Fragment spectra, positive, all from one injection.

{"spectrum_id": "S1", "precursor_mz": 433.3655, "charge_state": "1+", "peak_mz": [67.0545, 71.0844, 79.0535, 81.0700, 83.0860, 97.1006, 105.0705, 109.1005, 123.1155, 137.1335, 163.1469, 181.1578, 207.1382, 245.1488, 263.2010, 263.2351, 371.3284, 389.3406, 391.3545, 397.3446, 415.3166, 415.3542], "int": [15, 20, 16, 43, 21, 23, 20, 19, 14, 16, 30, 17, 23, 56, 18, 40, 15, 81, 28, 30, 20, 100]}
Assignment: Best ion formula, uncertain: C28H49O3+.
Peak formulas, by exact mass: 67.0545 = C5H7+ | 79.0535 = C6H7+ | 81.0700 = C6H9+ | 83.0860 = C6H11+ | 97.1006 = C7H13+ | 105.0705 = C8H9+ | 109.1005 = C8H13+ | 181.1578 = C12H21O+ | 207.1382 = C13H19O2+ | 263.2010 = C17H27O2+ loss of C11H22O | 371.3284 = C26H43O+ loss of C2H6O2 | 389.3406 = C26H45O2+ loss of C2H4O | 391.3545 = C26H47O2+ loss of C2H2O | 397.3446 = C28H45O+ loss of 2 H2O
Possible structures for C28H48O3 [M+H]+ (probability): C=C(C)C(C)CCC(C)C1CCC2C3CC(O)C4(O)CC(O)CCC4(C)C3CCC12C, p=0.19 | CC(C)C(C)CCC(C)C1CCC2C3CC(=O)C4(O)CC(O)CCC4(C)C3CCC12C, p=0.08 | other, p=0.73

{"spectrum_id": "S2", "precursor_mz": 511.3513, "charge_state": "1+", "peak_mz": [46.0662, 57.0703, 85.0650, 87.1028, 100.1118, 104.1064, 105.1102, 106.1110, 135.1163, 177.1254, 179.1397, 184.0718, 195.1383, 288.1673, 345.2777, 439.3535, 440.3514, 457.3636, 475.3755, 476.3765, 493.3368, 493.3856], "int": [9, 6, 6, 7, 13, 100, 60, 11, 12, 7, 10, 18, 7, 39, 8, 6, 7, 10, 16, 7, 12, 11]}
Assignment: Losses from the precursor: HCl to 475.3755. By mass alone: 135.1163 C10H15+, 104.1064 C5H14NO+, 100.1118 C6H14N+, 85.0650 C5H9O+, 57.0703 C4H9+. Often a marker: 104.1064 (choline); isomers are possible. No confident formula. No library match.

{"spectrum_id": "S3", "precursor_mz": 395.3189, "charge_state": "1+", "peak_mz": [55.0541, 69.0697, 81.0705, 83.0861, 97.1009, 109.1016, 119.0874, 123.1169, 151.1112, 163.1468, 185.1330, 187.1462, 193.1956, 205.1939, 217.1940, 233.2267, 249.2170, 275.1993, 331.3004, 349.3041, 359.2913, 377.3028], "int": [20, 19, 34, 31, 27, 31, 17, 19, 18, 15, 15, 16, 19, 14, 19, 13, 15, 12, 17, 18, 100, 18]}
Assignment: By mass alone: 123.1169 C9H15+, 109.1016 C8H13+, 97.1009 C7H13+, 83.0861 C6H11+, 81.0705 C6H9+, 69.0697 C5H9+, 55.0541 C4H7+. No confident formula. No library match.

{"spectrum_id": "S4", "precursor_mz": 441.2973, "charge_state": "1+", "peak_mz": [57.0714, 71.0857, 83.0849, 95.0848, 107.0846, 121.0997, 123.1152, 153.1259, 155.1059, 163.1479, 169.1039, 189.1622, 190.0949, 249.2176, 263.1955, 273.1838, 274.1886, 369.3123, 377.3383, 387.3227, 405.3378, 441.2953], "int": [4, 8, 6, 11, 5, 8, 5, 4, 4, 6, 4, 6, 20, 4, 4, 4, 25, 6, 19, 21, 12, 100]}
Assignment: By mass alone: 163.1479 C12H19+, 107.0846 C8H11+, 95.0848 C7H11+, 83.0849 C6H11+, 71.0857 C5H11+. No confident formula. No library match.

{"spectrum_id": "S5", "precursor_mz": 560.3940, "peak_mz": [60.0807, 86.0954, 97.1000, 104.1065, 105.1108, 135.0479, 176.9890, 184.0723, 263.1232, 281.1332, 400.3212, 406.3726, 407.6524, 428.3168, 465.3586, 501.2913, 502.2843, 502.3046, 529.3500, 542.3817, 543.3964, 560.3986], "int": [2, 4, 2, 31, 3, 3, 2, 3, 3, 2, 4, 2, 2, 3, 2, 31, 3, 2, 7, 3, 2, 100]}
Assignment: By mass alone: 104.1065 C5H14NO+, 60.0807 C3H10N+. Often a marker: 104.1065 (choline); isomers are possible. No confident formula. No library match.

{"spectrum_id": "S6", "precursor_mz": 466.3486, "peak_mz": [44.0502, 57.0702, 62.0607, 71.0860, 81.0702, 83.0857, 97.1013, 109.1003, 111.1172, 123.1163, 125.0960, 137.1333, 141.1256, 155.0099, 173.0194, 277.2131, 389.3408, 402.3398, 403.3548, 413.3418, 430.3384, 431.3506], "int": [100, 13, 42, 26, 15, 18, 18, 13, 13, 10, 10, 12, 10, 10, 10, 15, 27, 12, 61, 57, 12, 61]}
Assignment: By mass alone: 125.0960 C8H13O+, 123.1163 C9H15+, 111.1172 C8H15+, 109.1003 C8H13+, 97.1013 C7H13+, 83.0857 C6H11+, 81.0702 C6H9+, 71.0860 C5H11+, 62.0607 C2H8NO+, 57.0702 C4H9+, 44.0502 C2H6N+. No confident formula. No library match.

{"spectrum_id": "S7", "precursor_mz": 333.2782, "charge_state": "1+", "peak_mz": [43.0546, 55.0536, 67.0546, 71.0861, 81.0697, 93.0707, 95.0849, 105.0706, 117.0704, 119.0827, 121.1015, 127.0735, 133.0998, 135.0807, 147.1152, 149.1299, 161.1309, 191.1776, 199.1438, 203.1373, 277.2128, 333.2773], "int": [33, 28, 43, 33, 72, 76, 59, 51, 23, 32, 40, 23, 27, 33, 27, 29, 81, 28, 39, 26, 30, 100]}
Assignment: Composition C22H37O2+; not identified further.

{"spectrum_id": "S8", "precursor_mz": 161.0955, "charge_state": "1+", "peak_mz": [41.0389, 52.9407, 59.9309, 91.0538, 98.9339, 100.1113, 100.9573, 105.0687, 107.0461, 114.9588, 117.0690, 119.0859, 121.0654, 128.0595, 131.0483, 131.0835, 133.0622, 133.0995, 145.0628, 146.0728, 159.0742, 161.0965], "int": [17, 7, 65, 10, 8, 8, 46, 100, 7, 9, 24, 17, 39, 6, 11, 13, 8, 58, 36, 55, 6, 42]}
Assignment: Best ion formula, uncertain: C11H13O+. The call may need more than this one scan.
Peak formulas, by exact mass: 41.0389 = C3H5+ loss of C8H8O | 91.0538 = C7H7+ loss of C4H6O | 105.0687 = C8H9+ loss of C3H4O | 117.0690 = C9H9+ loss of C2H4O | 119.0859 = C9H11+ loss of C2H2O | 121.0654 = C8H9O+ loss of C3H4 | 131.0483 = C9H7O+ loss of C2H6 | 146.0728 = C10H10O+• | 161.0965 = C11H13O+ precursor

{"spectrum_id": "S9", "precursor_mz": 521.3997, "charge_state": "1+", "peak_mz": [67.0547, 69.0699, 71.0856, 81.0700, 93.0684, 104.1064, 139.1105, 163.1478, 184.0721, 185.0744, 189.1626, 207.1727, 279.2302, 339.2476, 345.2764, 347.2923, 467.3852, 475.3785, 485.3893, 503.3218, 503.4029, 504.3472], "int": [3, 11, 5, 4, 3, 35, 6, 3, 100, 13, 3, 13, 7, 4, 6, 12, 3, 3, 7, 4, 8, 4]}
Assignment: By mass alone: 104.1064 C5H14NO+, 71.0856 C5H11+, 69.0699 C5H9+. Often a marker: 104.1064 (choline); isomers are possible. No confident formula. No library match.

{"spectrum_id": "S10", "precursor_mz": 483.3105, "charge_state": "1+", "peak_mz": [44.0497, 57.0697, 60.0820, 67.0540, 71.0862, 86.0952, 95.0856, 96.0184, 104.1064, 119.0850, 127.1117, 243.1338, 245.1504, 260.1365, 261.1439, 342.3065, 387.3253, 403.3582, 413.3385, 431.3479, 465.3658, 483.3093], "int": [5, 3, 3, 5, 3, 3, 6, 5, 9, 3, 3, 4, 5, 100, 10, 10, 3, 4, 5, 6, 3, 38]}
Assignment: By mass alone: 104.1064 C5H14NO+, 95.0856 C7H11+. No confident formula. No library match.

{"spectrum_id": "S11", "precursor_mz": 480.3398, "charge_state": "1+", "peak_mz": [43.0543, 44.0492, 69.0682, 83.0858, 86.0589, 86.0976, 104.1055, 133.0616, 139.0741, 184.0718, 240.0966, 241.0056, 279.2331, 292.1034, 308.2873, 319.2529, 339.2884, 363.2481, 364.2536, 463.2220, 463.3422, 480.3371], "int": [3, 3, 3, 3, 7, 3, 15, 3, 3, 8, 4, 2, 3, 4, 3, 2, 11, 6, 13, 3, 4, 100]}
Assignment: By mass alone: 83.0858 C6H11+, 44.0492 C2H6N+, 43.0543 C3H7+. No confident formula. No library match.

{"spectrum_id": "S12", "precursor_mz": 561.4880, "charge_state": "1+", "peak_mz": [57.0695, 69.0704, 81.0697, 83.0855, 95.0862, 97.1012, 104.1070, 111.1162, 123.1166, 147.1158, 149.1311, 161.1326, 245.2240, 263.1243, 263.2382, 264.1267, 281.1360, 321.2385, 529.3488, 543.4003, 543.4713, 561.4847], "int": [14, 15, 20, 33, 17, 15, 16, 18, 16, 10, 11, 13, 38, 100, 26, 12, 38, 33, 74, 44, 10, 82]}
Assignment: By mass alone: 161.1326 C12H17+, 147.1158 C11H15+, 123.1166 C9H15+, 111.1162 C8H15+, 104.1070 C5H14NO+, 97.1012 C7H13+, 95.0862 C7H11+, 83.0855 C6H11+, 81.0697 C6H9+, 69.0704 C5H9+, 57.0695 C4H9+. Often a marker: 104.1070 (choline); isomers are possible. No confident formula. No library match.

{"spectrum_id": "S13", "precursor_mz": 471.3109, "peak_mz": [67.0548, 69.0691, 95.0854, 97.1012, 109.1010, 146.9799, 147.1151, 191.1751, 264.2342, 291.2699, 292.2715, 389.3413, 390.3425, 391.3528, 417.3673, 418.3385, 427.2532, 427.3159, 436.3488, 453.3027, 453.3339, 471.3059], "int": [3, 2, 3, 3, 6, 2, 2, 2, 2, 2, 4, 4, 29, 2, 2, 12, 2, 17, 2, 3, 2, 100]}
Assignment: By mass alone: 109.1010 C8H13+, 97.1012 C7H13+, 95.0854 C7H11+, 69.0691 C5H9+, 67.0548 C5H7+. No confident formula. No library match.

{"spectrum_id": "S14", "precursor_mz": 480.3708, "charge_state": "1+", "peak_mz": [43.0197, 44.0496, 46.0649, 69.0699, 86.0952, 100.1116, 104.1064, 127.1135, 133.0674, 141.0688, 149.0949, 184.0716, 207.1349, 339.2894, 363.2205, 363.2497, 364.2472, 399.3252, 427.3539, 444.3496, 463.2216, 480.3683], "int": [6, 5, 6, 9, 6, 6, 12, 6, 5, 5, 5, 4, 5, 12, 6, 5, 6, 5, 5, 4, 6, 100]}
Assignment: Losses from the precursor: 2 H2O to 444.3496. By mass alone: 104.1064 C5H14NO+, 100.1116 C6H14N+, 69.0699 C5H9+, 46.0649 C2H8N+, 44.0496 C2H6N+. Often a marker: 104.1064 (choline); isomers are possible. No confident formula. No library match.

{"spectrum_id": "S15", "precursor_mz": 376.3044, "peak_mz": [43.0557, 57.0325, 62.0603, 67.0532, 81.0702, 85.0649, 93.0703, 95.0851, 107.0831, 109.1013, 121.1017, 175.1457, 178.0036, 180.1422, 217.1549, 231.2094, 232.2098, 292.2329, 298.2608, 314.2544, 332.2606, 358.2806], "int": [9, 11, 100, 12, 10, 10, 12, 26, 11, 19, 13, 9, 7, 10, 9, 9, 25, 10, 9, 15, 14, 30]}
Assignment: Best ion formula, uncertain: C20H42NO5+.
Peak formulas, by exact mass: 57.0325 = C3H5O+ | 62.0603 = C2H8NO+ | 67.0532 = C5H7+ | 81.0702 = C6H9+ | 85.0649 = C5H9O+ | 93.0703 = C7H9+ | 95.0851 = C7H11+ | 109.1013 = C8H13+ | 121.1017 = C9H13+ | 231.2094 = C17H27+ loss of C3H15NO5

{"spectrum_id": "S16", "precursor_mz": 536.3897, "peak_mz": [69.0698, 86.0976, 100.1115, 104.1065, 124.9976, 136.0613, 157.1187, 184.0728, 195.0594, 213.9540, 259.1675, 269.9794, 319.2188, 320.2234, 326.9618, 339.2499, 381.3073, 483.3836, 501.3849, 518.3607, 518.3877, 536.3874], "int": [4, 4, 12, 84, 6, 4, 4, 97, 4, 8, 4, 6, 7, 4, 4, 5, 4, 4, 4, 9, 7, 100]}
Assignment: By mass alone: 104.1065 C5H14NO+, 100.1115 C6H14N+. Often a marker: 104.1065 (choline); isomers are possible. No confident formula. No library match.

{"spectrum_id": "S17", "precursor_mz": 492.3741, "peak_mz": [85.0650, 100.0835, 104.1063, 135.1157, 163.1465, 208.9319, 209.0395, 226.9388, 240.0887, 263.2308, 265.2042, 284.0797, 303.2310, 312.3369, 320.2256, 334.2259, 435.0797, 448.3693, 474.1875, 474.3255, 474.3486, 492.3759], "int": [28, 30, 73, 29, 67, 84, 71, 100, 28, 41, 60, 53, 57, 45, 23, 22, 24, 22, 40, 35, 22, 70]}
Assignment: By mass alone: 104.1063 C5H14NO+, 85.0650 C5H9O+. Often a marker: 104.1063 (choline); isomers are possible. No confident formula. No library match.

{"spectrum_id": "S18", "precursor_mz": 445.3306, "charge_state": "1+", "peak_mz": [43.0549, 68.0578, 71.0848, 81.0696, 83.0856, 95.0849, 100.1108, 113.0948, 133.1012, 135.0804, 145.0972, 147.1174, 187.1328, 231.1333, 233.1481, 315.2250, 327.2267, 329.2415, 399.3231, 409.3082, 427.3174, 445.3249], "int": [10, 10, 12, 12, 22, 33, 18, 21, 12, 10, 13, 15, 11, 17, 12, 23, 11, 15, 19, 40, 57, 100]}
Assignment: By mass alone: 147.1174 C11H15+, 145.0972 C6H13N2O2+, 135.0804 C9H11O+, 133.1012 C10H13+, 95.0849 C7H11+, 83.0856 C6H11+, 81.0696 C6H9+, 71.0848 C5H11+, 43.0549 C3H7+. No confident formula. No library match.

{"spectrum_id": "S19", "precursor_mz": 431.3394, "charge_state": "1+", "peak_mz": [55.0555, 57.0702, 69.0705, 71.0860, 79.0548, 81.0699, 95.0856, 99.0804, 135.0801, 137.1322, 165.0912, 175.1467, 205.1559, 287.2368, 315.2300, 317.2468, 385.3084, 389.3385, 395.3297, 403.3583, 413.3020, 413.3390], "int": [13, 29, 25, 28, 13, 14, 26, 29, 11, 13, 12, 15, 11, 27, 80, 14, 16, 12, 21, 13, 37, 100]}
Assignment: By mass alone: 137.1322 C10H17+, 99.0804 C6H11O+, 95.0856 C7H11+, 81.0699 C6H9+, 79.0548 C6H7+, 71.0860 C5H11+, 69.0705 C5H9+, 57.0702 C4H9+. No confident formula. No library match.

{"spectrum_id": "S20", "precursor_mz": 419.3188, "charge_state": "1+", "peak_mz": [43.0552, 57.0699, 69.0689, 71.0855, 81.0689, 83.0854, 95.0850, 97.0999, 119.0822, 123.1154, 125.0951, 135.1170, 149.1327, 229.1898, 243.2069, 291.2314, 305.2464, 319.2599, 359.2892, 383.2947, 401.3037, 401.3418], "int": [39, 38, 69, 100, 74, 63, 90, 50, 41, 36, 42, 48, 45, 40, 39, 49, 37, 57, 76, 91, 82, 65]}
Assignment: By mass alone: 149.1327 C11H17+, 135.1170 C10H15+, 95.0850 C7H11+, 83.0854 C6H11+, 81.0689 C6H9+, 71.0855 C5H11+, 69.0689 C5H9+, 57.0699 C4H9+. No confident formula. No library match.

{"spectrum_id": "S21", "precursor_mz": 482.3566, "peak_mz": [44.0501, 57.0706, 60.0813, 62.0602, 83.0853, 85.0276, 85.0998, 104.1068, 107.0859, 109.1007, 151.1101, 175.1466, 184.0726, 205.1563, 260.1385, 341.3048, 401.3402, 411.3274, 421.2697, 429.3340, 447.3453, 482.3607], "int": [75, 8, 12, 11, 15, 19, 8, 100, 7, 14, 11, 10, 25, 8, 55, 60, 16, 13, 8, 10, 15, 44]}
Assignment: By mass alone: 109.1007 C8H13+, 107.0859 C8H11+, 104.1068 C5H14NO+, 85.0276 C4H5O2+, 83.0853 C6H11+, 62.0602 C2H8NO+, 60.0813 C3H10N+, 57.0706 C4H9+, 44.0501 C2H6N+. Often a marker: 104.1068 (choline), 85.0276 (the acylcarnitine marker); isomers are possible. Tentative formulas, best first: C26H48N3O5+ (86% of fragment height). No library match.

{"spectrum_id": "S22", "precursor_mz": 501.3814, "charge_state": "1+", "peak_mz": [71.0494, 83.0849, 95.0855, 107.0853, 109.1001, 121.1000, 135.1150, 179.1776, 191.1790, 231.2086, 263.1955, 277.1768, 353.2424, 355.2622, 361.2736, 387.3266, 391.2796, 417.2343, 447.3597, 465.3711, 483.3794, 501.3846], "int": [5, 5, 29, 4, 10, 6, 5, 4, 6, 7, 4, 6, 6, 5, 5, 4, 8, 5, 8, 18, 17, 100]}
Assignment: By mass alone: 107.0853 C8H11+, 95.0855 C7H11+, 83.0849 C6H11+, 71.0494 C4H7O+. No confident formula. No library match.

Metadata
Species: Homo sapiens
Acquired on: 6545 Q-TOF LC/MS
Title: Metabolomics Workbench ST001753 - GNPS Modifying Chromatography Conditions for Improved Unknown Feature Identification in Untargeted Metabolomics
